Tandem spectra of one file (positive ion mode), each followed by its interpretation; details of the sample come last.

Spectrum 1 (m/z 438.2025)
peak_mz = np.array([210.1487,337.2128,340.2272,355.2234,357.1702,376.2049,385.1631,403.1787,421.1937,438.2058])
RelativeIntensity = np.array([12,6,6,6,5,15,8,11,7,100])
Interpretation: No formula scored well. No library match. RT = 5.1 min

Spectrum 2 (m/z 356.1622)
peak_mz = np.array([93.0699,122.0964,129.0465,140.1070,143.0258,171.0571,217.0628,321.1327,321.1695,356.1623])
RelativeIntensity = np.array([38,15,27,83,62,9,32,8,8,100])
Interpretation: Reads as calcium adduct ion (CaC15H28N2O5+). RT = 5.1 min

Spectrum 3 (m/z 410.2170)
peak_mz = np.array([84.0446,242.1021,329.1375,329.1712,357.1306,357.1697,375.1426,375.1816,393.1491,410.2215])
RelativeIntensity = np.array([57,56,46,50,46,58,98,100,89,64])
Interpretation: Low-mass fragments fit 84.0446 C4H6NO+. Possible markers: 84.0446 (glutamate or glutamine fragment). No formula scored well. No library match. RT = 5.2 min

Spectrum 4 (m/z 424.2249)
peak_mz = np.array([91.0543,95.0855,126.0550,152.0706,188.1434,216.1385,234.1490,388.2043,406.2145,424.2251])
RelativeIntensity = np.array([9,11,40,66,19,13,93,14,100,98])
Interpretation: Ion C23H35ClNO4+, likely [M+H]+ of C23H34ClNO4; structure open. RT = 5.2 min.
Peaks: 91.0543 = C7H7+ | 95.0855 = C7H11+ | 126.0550 = C6H8NO2+ | 152.0706 = C8H10NO2+ | 188.1434 = C13H18N+ | 216.1385 = C14H18NO+ | 234.1490 = C14H20NO2+ | 388.2043 = C23H31ClNO2+ loss of 2 H2O | 406.2145 = C23H33ClNO3+ loss of H2O | 424.2251 = precursor

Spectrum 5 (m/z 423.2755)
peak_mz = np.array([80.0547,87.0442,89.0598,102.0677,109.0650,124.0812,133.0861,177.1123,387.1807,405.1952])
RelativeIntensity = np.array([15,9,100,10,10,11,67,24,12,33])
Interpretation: Low-mass fragments fit 109.0650 C7H9O+, 89.0598 C4H9O2+, 87.0442 C4H7O2+. Possible markers: 89.0598 (polyethylene glycol unit). No formula scored well. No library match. RT = 5.2 min

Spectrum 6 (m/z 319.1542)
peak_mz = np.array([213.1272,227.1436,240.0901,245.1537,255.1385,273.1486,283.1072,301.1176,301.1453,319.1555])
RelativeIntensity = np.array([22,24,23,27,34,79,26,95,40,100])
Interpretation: The ion is C18H23O5+. RT = 5.2 min.
Peaks: 213.1272 = C15H17O+ | 227.1436 = C16H19O+ loss of C2H4O4 | 245.1537 = C16H21O2+ loss of C2H2O3 | 255.1385 = C17H19O2+ loss of CH2O2 + H2O | 273.1486 = C17H21O3+ loss of CH2O2 | 319.1555 = precursor

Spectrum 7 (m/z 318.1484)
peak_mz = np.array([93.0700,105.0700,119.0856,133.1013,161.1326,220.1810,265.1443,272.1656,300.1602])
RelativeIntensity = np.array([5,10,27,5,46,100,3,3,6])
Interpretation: Formula candidates: C13H24N3O4S+, score 0.69. If right, neutral C13H23N3O4S, [M+H]+. Under C13H24N3O4S+: assigned ions: 220.1810 C13H22N3+, 161.1326 C12H17+, 119.0856 C9H11+, 105.0700 C8H9+, 93.0700 C7H9+. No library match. RT = 5.3 min

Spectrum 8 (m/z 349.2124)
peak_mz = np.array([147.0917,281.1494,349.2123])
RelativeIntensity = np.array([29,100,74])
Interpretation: Ion C19H29N2O4+, likely [M+H]+ of C19H28N2O4; structure open. RT = 5.3 min.
Peaks: 147.0917 = C9H11N2+ | 281.1494 = C14H21N2O4+ loss of C5H8 | 349.2123 = precursor

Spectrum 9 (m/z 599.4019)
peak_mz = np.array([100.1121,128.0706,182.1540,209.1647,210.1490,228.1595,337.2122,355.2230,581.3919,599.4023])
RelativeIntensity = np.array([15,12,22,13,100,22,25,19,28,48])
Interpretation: Tentatively O=C(O)CCCCCNC(=O)CCCCCNC(=O)CCCCCNC(=O)CCCCCNC(=O)CCCCC(=O)O or a related isomer (C30H54N4O8, [M+H]+). Likely class: Fatty Acyls. RT = 5.3 min.
Ranked candidates for C30H54N4O8 [M+H]+: O=C(O)CCCCCNC(=O)CCCCCNC(=O)CCCCCNC(=O)CCCCCNC(=O)CCCCC(=O)O, p=13% | other, p=87%
Peaks: 100.1121 = C6H14N+ | 128.0706 = C6H10NO2+ | 182.1540 = C11H20NO+ | 209.1647 = C12H21N2O+ | 210.1490 = C12H20NO2+ | 228.1595 = C12H22NO3+ | 337.2122 = C18H29N2O4+ | 355.2230 = C18H31N2O5+ | 581.3919 = C30H53N4O7+ loss of H2O | 599.4023 = precursor

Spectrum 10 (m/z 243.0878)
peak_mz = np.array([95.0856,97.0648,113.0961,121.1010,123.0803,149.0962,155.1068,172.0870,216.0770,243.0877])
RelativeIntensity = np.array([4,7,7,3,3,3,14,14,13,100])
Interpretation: The ion is C12H11N4O2+. RT = 5.3 min

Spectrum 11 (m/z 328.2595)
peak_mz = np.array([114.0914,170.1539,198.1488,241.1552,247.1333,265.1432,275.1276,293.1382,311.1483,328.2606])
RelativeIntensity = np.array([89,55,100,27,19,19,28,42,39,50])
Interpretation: Ion C17H34N3O3+, likely [M+H]+ of C17H33N3O3; structure open. RT = 5.4 min.
Peaks: 114.0914 = C6H12NO+ | 170.1539 = C10H20NO+ | 198.1488 = C11H20NO2+ | 241.1552 = C12H21N2O3+ loss of C5H13N | 328.2606 = precursor

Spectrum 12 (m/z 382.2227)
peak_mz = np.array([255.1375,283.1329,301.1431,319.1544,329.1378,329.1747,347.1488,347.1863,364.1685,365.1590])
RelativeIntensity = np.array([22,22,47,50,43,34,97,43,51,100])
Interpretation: Ion C20H32NO6+, likely [M+NH4]+ of C20H28O6; structure open. RT = 5.4 min.
Peaks: 255.1375 = C17H19O2+ | 283.1329 = C18H19O3+ loss of C2H13NO3 | 301.1431 = C18H21O4+ loss of C2H11NO2 | 319.1544 = C18H23O5+ loss of C2H9NO | 329.1747 = C20H25O4+ loss of 2 H2O + NH3 | 347.1863 = C20H27O5+ loss of H2O + NH3

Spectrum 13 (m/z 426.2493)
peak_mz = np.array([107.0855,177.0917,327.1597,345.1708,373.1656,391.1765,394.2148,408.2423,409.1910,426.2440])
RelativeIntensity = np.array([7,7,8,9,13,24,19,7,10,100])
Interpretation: Low-mass fragments fit 107.0855 C8H11+. No formula scored well. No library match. RT = 5.4 min

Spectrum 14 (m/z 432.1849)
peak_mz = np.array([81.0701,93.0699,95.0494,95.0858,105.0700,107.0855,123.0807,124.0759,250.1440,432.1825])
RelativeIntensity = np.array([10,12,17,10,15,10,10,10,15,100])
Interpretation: Low-mass fragments fit 124.0759 C7H10NO+, 123.0807 C8H11O+, 107.0855 C8H11+, 105.0700 C8H9+, 95.0858 C7H11+, 95.0494 C6H7O+, 93.0699 C7H9+, 81.0701 C6H9+. Formula candidates: C23H30NO5S+, score 0.38. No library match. RT = 5.4 min

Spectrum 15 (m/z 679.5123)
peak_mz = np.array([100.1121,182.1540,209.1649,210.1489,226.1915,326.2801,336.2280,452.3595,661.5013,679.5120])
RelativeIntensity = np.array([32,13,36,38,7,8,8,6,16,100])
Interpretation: Tentatively O=C1CCCCC(=O)NCCCCCCNC(=O)CCCCC(=O)NCCCCCCNC(=O)CCCCC(=O)NCCCCCCN1 or a related isomer (C36H66N6O6, [M+H]+). Likely class: Lactams. RT = 5.4 min.
Ranked candidates for C36H66N6O6 [M+H]+: O=C1CCCCC(=O)NCCCCCCNC(=O)CCCCC(=O)NCCCCCCNC(=O)CCCCC(=O)NCCCCCCN1, p=35% | other, p=65%
Peaks: 100.1121 = C6H14N+ | 182.1540 = C11H20NO+ | 209.1649 = C12H21N2O+ | 210.1489 = C12H20NO2+ | 226.1915 = C12H24N3O+ | 326.2801 = C18H36N3O2+ | 336.2280 = C18H30N3O3+ | 452.3595 = C24H46N5O3+ | 661.5013 = C36H65N6O5+ loss of H2O | 679.5120 = precursor

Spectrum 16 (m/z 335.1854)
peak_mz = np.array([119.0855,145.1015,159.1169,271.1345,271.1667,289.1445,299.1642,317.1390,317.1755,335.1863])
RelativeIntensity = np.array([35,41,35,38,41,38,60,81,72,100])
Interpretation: The ion is C19H27O5+. RT = 5.5 min.
Peaks: 119.0855 = C9H11+ | 145.1015 = C11H13+ | 159.1169 = C12H15+ | 289.1445 = C17H21O4+ loss of C2H6O | 299.1642 = C19H23O3+ loss of 2 H2O | 317.1755 = C19H25O4+ loss of H2O | 335.1863 = precursor

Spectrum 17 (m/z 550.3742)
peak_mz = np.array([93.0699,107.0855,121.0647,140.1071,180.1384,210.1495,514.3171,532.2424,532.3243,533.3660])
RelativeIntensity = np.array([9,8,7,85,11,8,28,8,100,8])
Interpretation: Low-mass fragments fit 140.1071 C8H14NO+, 121.0647 C8H9O+, 107.0855 C8H11+, 93.0699 C7H9+. No formula scored well. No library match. RT = 5.5 min

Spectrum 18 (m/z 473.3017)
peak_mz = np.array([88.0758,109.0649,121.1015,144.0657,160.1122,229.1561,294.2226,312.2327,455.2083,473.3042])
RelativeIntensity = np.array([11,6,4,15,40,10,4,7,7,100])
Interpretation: Formula candidates: C27H41N2O5+, score 0.54. Under C27H41N2O5+: main product ions: 312.2327 C21H30NO+, 294.2226 C21H28N+, 160.1122 C11H14N+, 144.0657 C6H10NO3+, 109.0649 C7H9O+, 88.0758 C4H10NO+. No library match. RT = 5.5 min

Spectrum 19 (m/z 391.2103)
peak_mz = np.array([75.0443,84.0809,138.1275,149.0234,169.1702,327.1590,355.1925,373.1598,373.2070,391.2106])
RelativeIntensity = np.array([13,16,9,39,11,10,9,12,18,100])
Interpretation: Low-mass fragments fit 169.1702 C10H21N2+, 138.1275 C9H16N+, 84.0809 C5H10N+, 75.0443 C3H7O2+. Possible markers: 84.0809 (lysine or pipecolate immonium). No formula scored well. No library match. RT = 5.6 min

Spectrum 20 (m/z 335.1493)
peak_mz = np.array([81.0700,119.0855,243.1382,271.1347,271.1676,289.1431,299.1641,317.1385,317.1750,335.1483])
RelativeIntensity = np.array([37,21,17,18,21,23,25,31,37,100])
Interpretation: Ion C18H23O6+, likely [M+H]+ of C18H22O6; structure open. RT = 5.6 min.
Peaks: 81.0700 = C6H9+ | 119.0855 = C9H11+ | 243.1382 = C16H19O2+ loss of C2H4O4 | 289.1431 = C17H21O4+ loss of CH2O2 | 317.1385 = C18H21O5+ loss of H2O | 335.1483 = precursor

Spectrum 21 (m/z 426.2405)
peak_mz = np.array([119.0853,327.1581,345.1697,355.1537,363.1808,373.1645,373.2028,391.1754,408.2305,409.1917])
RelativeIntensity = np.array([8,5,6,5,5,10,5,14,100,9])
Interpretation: Losses from the precursor: H2O to 408.2305. Formula candidates: C22H37NO5P+, score 0.76; C27H33NNaO2+, score 0.15. If right, neutral C22H36NO5P, [M+H]+. Under C22H37NO5P+: assigned ions: 408.2305 C22H35NO4P+, 119.0853 C9H11+. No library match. RT = 5.6 min

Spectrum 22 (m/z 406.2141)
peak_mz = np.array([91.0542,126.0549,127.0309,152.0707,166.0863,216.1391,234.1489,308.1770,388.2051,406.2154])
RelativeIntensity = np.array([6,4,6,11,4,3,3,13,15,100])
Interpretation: Tentatively halichlorine, CC1C=CC(O)C=C(Cl)CCOC(=O)C2=CCC3CCCC4(CCCC14)N3C2 or a related isomer (C23H32ClNO3, [M+H]+). RT = 5.7 min.
Ranked candidates for C23H32ClNO3 [M+H]+: halichlorine, CC1C=CC(O)C=C(Cl)CCOC(=O)C2=CCC3CCCC4(CCCC14)N3C2, p=27% | other, p=73%
Peaks: 91.0542 = C7H7+ | 126.0549 = C6H8NO2+ | 127.0309 = C7H8Cl+ | 152.0707 = C8H10NO2+ | 166.0863 = C9H12NO2+ | 216.1391 = C14H18NO+ | 234.1489 = C14H20NO2+ | 308.1770 = C18H27ClNO+ loss of C5H6O2 | 388.2051 = C23H31ClNO2+ loss of H2O | 406.2154 = precursor

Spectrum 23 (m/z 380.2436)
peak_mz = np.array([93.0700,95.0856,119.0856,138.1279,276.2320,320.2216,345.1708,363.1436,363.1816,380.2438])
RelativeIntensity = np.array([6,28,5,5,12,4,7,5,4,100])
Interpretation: Ion C21H34NO5+, likely [M+H]+ of C21H33NO5; structure open. RT = 5.7 min.
Peaks: 93.0700 = C7H9+ | 95.0856 = C7H11+ | 119.0856 = C9H11+ | 138.1279 = C9H16N+ | 276.2320 = C18H30NO+ | 320.2216 = C19H30NO3+ loss of C2H4O2 | 380.2438 = precursor

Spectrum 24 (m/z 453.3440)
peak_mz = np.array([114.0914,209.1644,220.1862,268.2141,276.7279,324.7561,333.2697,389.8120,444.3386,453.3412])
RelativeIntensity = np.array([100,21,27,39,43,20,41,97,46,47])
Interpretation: Ion C24H45N4O4+, likely [M+H]+ of C24H44N4O4; structure open. RT = 5.7 min

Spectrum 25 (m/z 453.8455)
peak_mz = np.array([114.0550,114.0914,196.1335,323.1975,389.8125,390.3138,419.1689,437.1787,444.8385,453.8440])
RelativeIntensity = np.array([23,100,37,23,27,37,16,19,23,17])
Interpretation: Low-mass fragments fit 114.0914 C6H12NO+, 114.0550 C5H8NO2+. No formula scored well. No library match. RT = 5.7 min

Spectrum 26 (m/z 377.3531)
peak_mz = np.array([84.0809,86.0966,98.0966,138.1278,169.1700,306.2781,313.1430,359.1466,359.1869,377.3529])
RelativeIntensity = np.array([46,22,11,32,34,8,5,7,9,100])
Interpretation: Low-mass fragments fit 169.1700 C10H21N2+, 138.1278 C9H16N+, 98.0966 C6H12N+, 86.0966 C5H12N+, 84.0809 C5H10N+. Possible markers: 86.0966 (leucine or isoleucine immonium), 84.0809 (lysine or pipecolate immonium). Formula candidates: C24H45N2O+, score 0.43. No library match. RT = 5.8 min

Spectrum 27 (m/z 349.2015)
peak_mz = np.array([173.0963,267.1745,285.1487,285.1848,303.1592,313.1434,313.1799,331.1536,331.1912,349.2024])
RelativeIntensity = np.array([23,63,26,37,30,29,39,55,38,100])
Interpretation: Ion C20H29O5+, likely [M+H]+ of C20H28O5; structure open. RT = 5.8 min.
Peaks: 173.0963 = C12H13O+ | 267.1745 = C19H23O+ loss of CH6O4 | 285.1487 = C18H21O3+ loss of C2H8O2 | 285.1848 = C19H25O2+ loss of CH2O2 + H2O | 303.1592 = C18H23O4+ loss of C2H6O | 313.1799 = C20H25O3+ loss of 2 H2O | 331.1912 = C20H27O4+ loss of H2O | 349.2024 = precursor

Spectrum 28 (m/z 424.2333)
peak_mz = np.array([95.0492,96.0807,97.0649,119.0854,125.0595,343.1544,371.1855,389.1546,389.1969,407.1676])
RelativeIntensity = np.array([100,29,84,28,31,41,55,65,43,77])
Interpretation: The ion is C22H34NO7+. A better scan would help confirm this. RT = 5.8 min.
Peaks: 95.0492 = C6H7O+ | 96.0807 = C6H10N+ | 97.0649 = C6H9O+ | 119.0854 = C9H11+ | 125.0595 = C7H9O2+ | 343.1544 = C20H23O5+ loss of C2H11NO2 | 371.1855 = C22H27O5+ loss of 2 H2O + NH3 | 389.1969 = C22H29O6+ loss of H2O + NH3

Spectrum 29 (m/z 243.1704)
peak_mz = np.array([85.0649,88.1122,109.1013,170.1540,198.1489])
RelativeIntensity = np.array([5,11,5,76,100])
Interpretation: Ion C12H23N2O3+, likely [M+H]+ of C12H22N2O3; structure open. RT = 5.8 min.
Peaks: 85.0649 = C5H9O+ | 88.1122 = C5H14N+ | 109.1013 = C8H13+ | 170.1540 = C10H20NO+ loss of C2H3NO2 | 198.1489 = C11H20NO2+ loss of CH3NO

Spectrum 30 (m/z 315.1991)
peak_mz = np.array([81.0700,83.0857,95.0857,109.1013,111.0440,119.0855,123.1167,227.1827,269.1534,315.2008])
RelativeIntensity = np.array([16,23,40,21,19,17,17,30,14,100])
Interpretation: Low-mass fragments fit 123.1167 C9H15+, 111.0440 C6H7O2+, 109.1013 C8H13+, 95.0857 C7H11+, 83.0857 C6H11+, 81.0700 C6H9+. Formula candidates: C17H31O3S+, score 0.36. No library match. RT = 5.8 min

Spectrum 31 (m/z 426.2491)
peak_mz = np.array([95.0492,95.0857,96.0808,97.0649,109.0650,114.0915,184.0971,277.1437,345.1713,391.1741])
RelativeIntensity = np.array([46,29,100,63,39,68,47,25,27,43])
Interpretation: Formula candidates: C22H36NO7+, score 0.90. Under C22H36NO7+: peaks explained: 277.1437 C16H21O4+, 184.0971 C9H14NO3+, 114.0915 C6H12NO+, 109.0650 C7H9O+, 97.0649 C6H9O+, 96.0808 C6H10N+, 95.0857 C7H11+, 95.0492 C6H7O+. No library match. RT = 5.9 min

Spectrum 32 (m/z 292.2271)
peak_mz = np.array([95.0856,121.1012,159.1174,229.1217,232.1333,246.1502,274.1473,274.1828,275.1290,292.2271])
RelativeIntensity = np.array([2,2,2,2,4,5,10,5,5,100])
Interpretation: Tentative composition C18H30NO2+. RT = 6.0 min

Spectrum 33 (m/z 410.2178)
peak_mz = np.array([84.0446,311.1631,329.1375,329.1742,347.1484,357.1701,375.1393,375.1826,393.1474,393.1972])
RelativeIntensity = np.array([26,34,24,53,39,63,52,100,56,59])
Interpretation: The ion is C21H32NO7+. RT = 6.0 min.
Peaks: 311.1631 = C20H23O3+ loss of CH9NO4 | 329.1375 = C19H21O5+ loss of C2H11NO2 | 329.1742 = C20H25O4+ loss of CH7NO3 | 347.1484 = C19H23O6+ loss of C2H9NO | 357.1701 = C21H25O5+ loss of 2 H2O + NH3

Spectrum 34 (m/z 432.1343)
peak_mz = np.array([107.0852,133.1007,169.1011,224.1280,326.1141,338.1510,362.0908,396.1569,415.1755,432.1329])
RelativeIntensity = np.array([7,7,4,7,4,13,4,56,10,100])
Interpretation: Losses from the precursor: HCl to 396.1569. Low-mass fragments fit 169.1011 C13H13+, 107.0852 C8H11+. Formula candidates: C24H24ClNNaO3+, score 0.25. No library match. RT = 6.0 min

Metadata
Source given for the study: environmental samples
Acquired on: Q Exactive
Run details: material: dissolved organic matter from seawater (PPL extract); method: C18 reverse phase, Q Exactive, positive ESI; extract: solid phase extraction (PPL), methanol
Dataset: Lab ETNP 2017 and 2018
Tags: DOM, marine metabolomes
